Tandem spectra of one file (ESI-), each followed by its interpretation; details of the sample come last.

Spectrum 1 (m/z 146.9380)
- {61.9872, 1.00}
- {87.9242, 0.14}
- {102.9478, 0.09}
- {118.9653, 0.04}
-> Likely inorganic or metal-containing ion. This scan alone may not settle the call. Estimated probability 0.76. The spectrum may be mixed. Elutes at 7.5 min. Collision energy 30.

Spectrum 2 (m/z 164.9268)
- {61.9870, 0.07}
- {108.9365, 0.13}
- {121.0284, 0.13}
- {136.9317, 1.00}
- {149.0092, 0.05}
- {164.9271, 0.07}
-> Likely inorganic or metal-containing ion. Estimated probability 0.80. The spectrum may be mixed. Elutes at 7.8 min. Collision energy 30.

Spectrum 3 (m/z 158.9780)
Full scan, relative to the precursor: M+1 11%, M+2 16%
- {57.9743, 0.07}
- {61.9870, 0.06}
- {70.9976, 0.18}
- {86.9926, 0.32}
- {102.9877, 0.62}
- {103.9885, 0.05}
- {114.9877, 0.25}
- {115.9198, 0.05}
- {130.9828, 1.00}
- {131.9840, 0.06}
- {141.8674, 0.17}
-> Losses from the precursor: CO to 130.9828, CO2 to 114.9877. No confident formula. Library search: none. Elutes at 7.5 min. Collision energy 30.

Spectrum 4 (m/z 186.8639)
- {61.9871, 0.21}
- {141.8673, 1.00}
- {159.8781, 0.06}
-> Likely inorganic or metal-containing ion. Estimated probability 0.80. The spectrum may be mixed. Elutes at 7.5 min. Collision energy 30.

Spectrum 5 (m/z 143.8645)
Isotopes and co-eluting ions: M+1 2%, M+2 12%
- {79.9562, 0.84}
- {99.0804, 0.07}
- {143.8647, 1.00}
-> Likely inorganic or metal-containing ion. This scan alone may not settle the call. Estimated probability 0.78. Elutes at 7.9 min. Collision energy 30.

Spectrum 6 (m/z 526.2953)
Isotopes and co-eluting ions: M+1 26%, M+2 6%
- {59.0099, 0.07}
- {78.9580, 0.14}
- {104.9467, 0.09}
- {229.0152, 0.11}
- {285.2610, 0.12} [C21H33-]
- {329.2509, 1.00} [C22H33O2- (C5H12NO5P lost)]
- {513.0717, 0.11}
-> Likely the lipid LPE 22:5 (C27H46NO7P, [M-H]-). Estimated probability 0.88. Elutes at 7.4 min. Collision energy 30.

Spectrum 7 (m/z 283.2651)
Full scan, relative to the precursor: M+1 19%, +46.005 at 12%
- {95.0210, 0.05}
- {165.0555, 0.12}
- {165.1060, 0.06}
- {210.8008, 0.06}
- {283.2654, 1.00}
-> Best ion formula, uncertain: C18H35O2-. Elutes at 7.8 min. Collision energy 30.

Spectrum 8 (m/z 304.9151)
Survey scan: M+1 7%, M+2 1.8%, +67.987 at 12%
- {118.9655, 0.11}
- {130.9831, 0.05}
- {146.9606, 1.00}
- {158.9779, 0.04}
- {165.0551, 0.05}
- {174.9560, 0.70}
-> Likely inorganic or metal-containing ion. Estimated probability 0.80. Elutes at 7.5 min. Collision energy 30.

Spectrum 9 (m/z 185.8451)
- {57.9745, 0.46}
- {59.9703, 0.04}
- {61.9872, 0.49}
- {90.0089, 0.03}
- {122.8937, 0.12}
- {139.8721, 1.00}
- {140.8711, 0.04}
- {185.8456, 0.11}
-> Likely inorganic or metal-containing ion. Estimated probability 0.80. The spectrum may be mixed. Elutes at 7.5 min. Collision energy 30.

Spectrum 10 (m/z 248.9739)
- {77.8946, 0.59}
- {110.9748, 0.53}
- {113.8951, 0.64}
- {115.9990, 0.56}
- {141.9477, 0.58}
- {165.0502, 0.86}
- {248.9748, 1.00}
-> Likely inorganic or metal-containing ion. Estimated probability 0.65. Elutes at 7.8 min. Collision energy 30.

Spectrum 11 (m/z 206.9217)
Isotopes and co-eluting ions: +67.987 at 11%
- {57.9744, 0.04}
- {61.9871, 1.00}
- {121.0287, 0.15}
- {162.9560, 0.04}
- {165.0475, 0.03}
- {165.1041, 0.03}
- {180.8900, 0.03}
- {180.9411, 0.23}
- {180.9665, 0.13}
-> Likely inorganic or metal-containing ion. Estimated probability 0.80. Elutes at 7.7 min. Collision energy 30.

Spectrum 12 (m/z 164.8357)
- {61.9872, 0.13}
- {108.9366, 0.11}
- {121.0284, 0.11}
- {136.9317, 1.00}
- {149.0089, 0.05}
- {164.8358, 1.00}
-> Likely inorganic or metal-containing ion. Estimated probability 0.80. The spectrum may be mixed. Elutes at 7.6 min. Collision energy 30.

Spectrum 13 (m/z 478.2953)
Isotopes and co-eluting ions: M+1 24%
- {165.0536, 0.04}
- {281.2495, 1.00} [C18H33O2- (C5H12NO5P lost)]
- {282.2540, 0.04}
- {478.2986, 0.09} [C23H45NO7P- (precursor)]
-> Tentatively the lipid LPE 18:1 (C23H46NO7P, [M-H]-). This scan alone may not settle the call. Estimated probability 0.52. Elutes at 7.9 min. Collision energy 30.

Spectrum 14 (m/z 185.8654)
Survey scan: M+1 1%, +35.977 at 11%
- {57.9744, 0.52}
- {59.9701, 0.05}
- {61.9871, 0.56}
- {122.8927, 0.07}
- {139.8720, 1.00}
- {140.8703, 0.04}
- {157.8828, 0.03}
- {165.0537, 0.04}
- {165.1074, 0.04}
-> Likely inorganic or metal-containing ion. Estimated probability 0.80. Elutes at 7.7 min. Collision energy 30.

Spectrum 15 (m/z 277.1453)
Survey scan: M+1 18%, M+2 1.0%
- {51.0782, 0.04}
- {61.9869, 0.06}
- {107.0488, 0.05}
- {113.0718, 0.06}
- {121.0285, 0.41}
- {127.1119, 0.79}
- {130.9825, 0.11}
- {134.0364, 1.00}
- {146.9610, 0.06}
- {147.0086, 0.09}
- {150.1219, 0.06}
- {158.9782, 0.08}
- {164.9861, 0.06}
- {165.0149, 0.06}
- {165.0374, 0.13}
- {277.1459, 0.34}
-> Best ion formula, uncertain: C16H21O4-. This scan alone may not settle the call. Elutes at 7.6 min. Collision energy 30.

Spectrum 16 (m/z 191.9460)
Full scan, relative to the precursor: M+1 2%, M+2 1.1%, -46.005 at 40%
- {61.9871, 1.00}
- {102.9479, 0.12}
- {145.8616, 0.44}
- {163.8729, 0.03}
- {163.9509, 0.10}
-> Likely inorganic or metal-containing ion. Estimated probability 0.80. Elutes at 7.6 min. Collision energy 30.

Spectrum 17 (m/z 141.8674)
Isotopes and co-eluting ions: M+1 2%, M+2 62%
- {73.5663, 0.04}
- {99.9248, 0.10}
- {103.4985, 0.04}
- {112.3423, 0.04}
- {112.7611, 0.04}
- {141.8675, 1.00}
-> Likely inorganic or metal-containing ion. This scan alone may not settle the call. Estimated probability 0.78. Elutes at 7.8 min. Collision energy 30.

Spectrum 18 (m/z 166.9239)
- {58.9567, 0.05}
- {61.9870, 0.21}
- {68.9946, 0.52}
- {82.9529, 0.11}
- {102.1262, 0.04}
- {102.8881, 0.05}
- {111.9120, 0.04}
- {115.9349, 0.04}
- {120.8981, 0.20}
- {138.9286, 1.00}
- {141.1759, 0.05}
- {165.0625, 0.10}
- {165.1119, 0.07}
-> Likely inorganic or metal-containing ion. Estimated probability 0.80. Elutes at 7.7 min. Collision energy 30.

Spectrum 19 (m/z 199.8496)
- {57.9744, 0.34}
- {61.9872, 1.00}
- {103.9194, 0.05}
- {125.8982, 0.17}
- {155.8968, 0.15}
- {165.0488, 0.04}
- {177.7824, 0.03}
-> Likely inorganic or metal-containing ion. Estimated probability 0.80. The spectrum may be mixed. Elutes at 7.8 min. Collision energy 30.

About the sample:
Mass spectrometer: Thermo Q Exactive Orbitrap
Run details: run type: pooled QC; method: negative mode, reversed phase; material: Cultured cells; chromatography: Reversed phase; Acquity UPLC HSS T3 (150 x 2.1mm,1.8um)
Project: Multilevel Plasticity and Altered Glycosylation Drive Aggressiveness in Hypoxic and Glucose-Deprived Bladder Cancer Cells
